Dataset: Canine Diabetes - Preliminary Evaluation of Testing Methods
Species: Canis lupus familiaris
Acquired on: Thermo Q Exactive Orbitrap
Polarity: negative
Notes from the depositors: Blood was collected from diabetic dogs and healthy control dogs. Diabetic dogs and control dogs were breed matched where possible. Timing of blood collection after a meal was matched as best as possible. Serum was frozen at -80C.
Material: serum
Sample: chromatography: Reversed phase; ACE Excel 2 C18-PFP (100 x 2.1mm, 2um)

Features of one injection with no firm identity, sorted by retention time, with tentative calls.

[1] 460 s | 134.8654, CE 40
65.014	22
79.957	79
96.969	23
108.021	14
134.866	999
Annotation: Likely inorganic or metal-containing ion.

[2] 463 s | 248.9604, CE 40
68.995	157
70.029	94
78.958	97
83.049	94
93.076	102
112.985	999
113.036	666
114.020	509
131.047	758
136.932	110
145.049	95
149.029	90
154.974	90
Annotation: Likely inorganic or metal-containing ion. A better scan would help confirm this.

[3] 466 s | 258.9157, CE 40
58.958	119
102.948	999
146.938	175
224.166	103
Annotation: Likely inorganic or metal-containing ion.

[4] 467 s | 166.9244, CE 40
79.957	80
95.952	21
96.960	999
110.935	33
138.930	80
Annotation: Likely inorganic or metal-containing ion. The spectrum may be mixed.

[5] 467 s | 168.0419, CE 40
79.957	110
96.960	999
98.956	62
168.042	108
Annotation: Ion formula probably C5H11O4S-. What was isolated is the M+1 isotope of that ion.

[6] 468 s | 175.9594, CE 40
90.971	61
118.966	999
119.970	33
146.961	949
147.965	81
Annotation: Likely inorganic or metal-containing ion.

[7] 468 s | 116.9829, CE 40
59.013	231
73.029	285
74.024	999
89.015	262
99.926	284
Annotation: C3HO5-; most likely C3H2O5 as [M-H]-. No structure assigned. Much of the strong signal is not assigned to this ion.

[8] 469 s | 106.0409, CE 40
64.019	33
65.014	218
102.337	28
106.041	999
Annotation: C5H4N3-; most likely C5H5N3 as [M-H]-. No structure assigned.
Peak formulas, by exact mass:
  64.019: C4H2N-
  65.014: C3HN2-
  106.041: C5H4N3- precursor

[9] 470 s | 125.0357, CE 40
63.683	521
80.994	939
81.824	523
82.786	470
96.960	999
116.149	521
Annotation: Composition C5H5N2O2-; not identified further. A better scan would help confirm this. Much of the strong signal is not assigned to this ion.

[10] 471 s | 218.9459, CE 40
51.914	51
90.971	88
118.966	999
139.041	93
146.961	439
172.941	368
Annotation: Likely inorganic or metal-containing ion.

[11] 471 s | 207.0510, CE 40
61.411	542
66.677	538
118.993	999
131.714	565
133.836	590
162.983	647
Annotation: Ion formula probably C7H11O7-. Much of the strong signal is not assigned to this ion.

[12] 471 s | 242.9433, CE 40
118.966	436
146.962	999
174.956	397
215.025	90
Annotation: Likely inorganic or metal-containing ion.

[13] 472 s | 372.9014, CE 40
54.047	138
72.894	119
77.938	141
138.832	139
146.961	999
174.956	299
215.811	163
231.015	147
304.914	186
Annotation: Likely inorganic or metal-containing ion. The spectrum may be mixed.

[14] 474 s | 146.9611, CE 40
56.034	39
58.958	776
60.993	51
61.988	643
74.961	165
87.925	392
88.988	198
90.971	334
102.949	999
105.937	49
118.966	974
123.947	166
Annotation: Likely inorganic or metal-containing ion. The spectrum may be mixed.

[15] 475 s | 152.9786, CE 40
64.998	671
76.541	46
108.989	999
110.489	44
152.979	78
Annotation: Likely inorganic or metal-containing ion. A better scan would help confirm this.

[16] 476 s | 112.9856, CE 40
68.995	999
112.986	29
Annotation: Likely Trifluoroacetic acid, O=C(O)C(F)(F)F (C2HF3O2, [M-H]-).
Peak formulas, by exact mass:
  68.995: CF3-
  112.986: C2F3O2- precursor
Chance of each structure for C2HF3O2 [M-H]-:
  Trifluoroacetic acid, O=C(O)C(F)(F)F 0.81
  not listed 0.19
